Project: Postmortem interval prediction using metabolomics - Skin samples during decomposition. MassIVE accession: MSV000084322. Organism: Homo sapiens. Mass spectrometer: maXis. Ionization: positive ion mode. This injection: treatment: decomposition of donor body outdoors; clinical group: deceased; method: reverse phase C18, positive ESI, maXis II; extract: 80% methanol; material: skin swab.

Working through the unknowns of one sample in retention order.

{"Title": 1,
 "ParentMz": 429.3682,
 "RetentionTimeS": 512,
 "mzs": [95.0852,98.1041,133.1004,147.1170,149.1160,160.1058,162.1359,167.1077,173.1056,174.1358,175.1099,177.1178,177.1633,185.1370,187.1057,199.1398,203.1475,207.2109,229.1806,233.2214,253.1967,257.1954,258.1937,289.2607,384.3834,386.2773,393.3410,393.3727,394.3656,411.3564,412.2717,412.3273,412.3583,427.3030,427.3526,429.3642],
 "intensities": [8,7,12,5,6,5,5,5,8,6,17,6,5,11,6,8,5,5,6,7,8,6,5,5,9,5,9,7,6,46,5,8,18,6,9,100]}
Losses from the precursor: H2O to 411.3564. Small ions: 149.1160 C7H17O3+. Formula: undetermined. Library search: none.

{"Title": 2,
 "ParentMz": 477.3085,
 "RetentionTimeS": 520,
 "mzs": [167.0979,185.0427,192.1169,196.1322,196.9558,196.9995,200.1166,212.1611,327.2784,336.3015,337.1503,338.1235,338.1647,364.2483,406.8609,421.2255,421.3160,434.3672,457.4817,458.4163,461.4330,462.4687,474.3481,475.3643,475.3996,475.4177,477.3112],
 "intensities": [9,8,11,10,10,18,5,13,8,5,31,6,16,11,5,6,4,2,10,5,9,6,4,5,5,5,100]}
Tentative composition C26H47NaO4P+. This ion alone may not settle the call.

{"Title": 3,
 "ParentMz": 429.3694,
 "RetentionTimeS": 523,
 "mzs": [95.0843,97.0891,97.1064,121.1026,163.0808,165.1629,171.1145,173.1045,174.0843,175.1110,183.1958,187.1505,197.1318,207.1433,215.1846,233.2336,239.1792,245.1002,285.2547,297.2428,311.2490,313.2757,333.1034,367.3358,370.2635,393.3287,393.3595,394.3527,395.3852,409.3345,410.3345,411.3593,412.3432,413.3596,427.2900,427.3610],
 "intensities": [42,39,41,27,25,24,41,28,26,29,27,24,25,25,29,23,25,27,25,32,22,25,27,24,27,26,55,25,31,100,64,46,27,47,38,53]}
Tentative composition C29H49O2+. A better scan would help confirm this.

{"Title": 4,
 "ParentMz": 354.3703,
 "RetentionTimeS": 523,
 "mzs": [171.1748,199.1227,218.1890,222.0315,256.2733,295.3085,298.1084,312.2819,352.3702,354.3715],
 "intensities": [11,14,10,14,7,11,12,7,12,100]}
Tentative composition C23H48NO+. A better scan would help confirm this.

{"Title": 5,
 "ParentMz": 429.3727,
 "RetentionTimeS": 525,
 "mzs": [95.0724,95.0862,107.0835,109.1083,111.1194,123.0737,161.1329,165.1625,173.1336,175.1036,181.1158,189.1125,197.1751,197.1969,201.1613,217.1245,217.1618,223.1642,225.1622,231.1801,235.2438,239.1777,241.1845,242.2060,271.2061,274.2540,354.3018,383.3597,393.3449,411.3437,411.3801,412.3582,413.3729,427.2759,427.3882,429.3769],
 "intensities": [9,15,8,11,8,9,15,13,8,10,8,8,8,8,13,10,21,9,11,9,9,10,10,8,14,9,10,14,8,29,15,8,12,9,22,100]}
Tentative composition C29H49O2+. A better scan would help confirm this.

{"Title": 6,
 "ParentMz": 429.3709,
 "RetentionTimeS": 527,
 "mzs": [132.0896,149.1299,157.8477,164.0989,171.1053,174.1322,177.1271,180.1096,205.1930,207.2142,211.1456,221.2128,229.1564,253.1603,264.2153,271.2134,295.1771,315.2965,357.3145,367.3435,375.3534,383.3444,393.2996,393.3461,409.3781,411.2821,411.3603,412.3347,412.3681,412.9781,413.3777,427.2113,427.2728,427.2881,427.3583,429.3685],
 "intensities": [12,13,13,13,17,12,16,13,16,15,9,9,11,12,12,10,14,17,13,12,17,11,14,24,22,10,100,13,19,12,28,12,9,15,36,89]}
Tentative composition C29H49O2+.

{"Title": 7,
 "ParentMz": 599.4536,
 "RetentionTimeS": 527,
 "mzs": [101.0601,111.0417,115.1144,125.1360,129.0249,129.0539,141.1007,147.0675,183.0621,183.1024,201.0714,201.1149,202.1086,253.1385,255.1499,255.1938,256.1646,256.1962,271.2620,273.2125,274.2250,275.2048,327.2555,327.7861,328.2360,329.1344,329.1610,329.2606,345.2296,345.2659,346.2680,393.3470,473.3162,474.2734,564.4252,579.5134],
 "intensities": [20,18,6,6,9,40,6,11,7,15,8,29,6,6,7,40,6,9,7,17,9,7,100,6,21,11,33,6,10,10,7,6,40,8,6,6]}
Tentative composition C34H63O8+. A better scan would help confirm this.
Assigned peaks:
- 473.3162 C25H45O8+ loss of C9H18
- 345.2659 C19H37O5+
- 345.2296 C18H33O6+
- 329.1610 C16H25O7+
- 327.2555 C19H35O4+
- 271.2620 C17H35O2+
- 255.1938 C15H27O3+
- 201.0714 C16H9+
- 183.1024 C10H15O3+
- 129.0539 C6H9O3+
- 101.0601 C5H9O2+

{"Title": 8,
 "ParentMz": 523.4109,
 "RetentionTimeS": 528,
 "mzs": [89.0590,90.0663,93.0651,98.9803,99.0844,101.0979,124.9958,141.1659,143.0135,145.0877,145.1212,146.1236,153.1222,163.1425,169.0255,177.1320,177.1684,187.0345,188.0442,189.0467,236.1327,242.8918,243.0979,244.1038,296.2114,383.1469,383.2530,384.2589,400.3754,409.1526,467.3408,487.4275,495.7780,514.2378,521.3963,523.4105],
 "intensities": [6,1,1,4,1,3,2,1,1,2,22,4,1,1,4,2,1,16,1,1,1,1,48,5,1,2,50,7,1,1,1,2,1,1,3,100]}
Small ions: 101.0979 C6H13O+, 89.0590 C4H9O2+. Formula candidates: C30H55N2O5+ (74% of fragment height). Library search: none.

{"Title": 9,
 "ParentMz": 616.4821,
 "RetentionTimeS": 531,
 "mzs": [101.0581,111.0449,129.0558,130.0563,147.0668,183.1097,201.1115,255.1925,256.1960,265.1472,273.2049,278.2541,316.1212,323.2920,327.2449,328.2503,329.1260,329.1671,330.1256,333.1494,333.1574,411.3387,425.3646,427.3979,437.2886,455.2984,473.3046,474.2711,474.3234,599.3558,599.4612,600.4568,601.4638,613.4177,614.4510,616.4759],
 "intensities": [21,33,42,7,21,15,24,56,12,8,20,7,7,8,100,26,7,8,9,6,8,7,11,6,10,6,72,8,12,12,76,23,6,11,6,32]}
Ion formula C34H66NO8+; adduct and structure open. A better scan would help confirm this.

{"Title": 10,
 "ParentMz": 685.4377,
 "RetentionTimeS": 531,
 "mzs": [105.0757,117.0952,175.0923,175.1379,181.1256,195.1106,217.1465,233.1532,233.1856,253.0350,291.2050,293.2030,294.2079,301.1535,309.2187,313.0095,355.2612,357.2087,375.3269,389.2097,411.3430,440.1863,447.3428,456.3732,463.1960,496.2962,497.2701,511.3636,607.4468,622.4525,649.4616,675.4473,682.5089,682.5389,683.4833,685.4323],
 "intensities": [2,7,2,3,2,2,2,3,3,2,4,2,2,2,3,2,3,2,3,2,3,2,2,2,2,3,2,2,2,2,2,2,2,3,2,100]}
Tentative composition C42H63NaO4P+. This ion alone may not settle the call.

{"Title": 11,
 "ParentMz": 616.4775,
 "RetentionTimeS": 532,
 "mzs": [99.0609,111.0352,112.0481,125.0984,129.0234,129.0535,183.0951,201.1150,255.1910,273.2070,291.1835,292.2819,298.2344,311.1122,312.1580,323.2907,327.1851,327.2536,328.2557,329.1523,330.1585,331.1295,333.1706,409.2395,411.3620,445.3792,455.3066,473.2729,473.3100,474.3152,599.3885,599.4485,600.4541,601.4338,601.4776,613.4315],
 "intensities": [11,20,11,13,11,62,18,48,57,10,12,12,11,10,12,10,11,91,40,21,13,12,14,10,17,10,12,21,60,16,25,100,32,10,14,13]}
Ion formula C34H66NO8+; adduct and structure open. A better scan would help confirm this.

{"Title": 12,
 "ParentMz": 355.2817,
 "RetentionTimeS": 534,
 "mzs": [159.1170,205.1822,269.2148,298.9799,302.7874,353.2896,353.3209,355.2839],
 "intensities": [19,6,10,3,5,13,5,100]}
Tentative composition C21H39O4+. A better scan would help confirm this.

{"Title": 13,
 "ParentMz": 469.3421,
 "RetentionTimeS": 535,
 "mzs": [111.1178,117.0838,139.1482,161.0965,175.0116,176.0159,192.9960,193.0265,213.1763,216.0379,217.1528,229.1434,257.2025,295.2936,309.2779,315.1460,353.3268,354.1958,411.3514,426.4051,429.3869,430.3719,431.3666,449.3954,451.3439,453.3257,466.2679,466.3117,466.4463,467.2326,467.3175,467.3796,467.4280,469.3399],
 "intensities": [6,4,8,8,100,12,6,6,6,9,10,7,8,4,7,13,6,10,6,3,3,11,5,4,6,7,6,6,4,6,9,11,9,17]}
Small ions: 139.1482 C10H19+, 111.1178 C8H15+. Formula: undetermined. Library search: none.

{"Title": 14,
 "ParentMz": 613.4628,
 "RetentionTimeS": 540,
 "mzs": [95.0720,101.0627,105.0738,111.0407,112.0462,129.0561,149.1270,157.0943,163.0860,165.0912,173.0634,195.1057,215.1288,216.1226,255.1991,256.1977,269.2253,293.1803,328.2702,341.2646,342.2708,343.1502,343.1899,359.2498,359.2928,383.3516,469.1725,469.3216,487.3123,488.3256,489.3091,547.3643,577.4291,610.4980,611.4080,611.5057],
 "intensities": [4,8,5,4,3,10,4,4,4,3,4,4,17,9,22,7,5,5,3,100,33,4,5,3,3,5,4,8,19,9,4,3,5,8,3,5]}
Tentative composition C35H65O8+. This ion alone may not settle the call. Some main peaks are unassigned, so the spectrum may be mixed.

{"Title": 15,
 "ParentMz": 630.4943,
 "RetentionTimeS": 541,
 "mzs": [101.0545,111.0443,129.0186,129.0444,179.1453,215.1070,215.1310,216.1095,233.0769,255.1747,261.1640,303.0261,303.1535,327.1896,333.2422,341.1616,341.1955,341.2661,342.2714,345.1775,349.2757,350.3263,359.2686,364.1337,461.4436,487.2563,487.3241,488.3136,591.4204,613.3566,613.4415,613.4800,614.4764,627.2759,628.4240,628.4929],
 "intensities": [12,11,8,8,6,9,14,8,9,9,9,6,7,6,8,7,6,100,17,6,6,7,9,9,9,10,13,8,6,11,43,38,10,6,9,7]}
Likely formula C35H64O8 ([M+NH4]+, ion C35H68NO8+). A better scan would help confirm this.
Assigned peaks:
- 487.3241 C26H47O8+ loss of C9H21N
- 341.2661 C20H37O4+
- 341.1955 C18H29O6+
- 341.1616 C17H25O7+
- 333.2422 C21H33O3+
- 261.1640 C20H21+
- 255.1747 C18H23O+
- 215.1070 C14H15O2+
- 129.0186 C5H5O4+
- 111.0443 C6H7O2+
